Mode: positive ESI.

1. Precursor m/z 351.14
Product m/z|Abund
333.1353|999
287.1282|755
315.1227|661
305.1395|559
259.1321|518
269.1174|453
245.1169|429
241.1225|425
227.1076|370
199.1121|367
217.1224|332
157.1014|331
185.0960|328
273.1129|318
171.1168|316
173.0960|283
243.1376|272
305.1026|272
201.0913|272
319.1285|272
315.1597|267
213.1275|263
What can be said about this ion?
Probably not a sample metabolite as such: calcium adduct ion, CaC18H28O2Cl+. RT = 4.3 min

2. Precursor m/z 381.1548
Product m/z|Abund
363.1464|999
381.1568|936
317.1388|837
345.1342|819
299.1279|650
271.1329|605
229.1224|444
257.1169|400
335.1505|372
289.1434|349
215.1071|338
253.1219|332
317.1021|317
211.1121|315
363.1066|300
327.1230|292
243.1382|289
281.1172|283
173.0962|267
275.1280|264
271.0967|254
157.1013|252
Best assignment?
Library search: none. No formula scored well. RT = 4.4 min

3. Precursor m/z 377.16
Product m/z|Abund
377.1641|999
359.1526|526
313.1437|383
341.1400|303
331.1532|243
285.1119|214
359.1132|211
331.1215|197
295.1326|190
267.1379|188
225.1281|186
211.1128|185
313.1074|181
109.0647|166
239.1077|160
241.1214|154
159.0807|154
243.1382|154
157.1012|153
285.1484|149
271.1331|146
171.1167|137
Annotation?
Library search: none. No formula scored well. Low-mass fragments fit 171.1167 C13H15+, 109.0647 C7H9O+. RT = 4.4 min

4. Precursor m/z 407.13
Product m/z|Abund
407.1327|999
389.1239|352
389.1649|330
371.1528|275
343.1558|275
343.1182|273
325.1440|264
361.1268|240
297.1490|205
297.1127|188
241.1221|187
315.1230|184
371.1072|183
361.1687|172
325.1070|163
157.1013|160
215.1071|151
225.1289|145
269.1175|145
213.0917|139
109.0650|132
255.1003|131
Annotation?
Probably not a sample metabolite as such: calcium adduct ion, CaC18H27N2O4S+. RT = 4.3 min

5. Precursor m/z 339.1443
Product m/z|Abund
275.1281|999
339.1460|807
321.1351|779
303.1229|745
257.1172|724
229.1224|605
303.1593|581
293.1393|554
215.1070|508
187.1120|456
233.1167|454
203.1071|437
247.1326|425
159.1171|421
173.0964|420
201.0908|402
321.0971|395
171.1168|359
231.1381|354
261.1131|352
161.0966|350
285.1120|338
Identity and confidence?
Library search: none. No formula scored well. Low-mass fragments fit 171.1168 C13H15+, 159.1171 C12H15+. RT = 4.3 min

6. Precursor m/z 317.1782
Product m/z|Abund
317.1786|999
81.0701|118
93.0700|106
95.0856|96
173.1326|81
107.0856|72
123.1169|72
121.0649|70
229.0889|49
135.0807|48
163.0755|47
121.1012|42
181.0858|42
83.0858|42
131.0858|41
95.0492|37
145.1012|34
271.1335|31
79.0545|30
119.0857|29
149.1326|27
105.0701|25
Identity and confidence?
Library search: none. No formula scored well. Low-mass fragments fit 173.1326 C13H17+, 149.1326 C11H17+, 131.0858 C10H11+, 123.1169 C9H15+, 121.1012 C9H13+, 119.0857 C9H11+, 107.0856 C8H11+, 105.0701 C8H9+, 95.0856 C7H11+, 95.0492 C6H7O+, 93.0700 C7H9+, 83.0858 C6H11+, 81.0701 C6H9+, 79.0545 C6H7+. RT = 4.4 min

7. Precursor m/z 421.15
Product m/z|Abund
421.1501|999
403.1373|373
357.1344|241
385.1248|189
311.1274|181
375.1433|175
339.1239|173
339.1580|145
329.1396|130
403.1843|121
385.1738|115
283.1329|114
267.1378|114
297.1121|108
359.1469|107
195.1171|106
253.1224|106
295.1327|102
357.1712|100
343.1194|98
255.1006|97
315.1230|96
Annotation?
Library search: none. No formula scored well. RT = 4.3 min

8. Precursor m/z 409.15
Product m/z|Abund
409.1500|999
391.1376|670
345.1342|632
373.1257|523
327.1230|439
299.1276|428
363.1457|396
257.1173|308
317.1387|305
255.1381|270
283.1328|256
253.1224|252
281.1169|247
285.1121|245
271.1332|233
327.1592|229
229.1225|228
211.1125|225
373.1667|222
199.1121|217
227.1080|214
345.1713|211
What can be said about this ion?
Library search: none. No formula scored well. RT = 4.4 min

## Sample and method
Source given for the study: environmental samples
Mass spectrometer: Q Exactive
Sample metadata: material: seawater dissolved organic matter; extract: PPL solid-phase extraction, methanol elution; method: C18 reverse phase, positive ESI, Q Exactive
Project: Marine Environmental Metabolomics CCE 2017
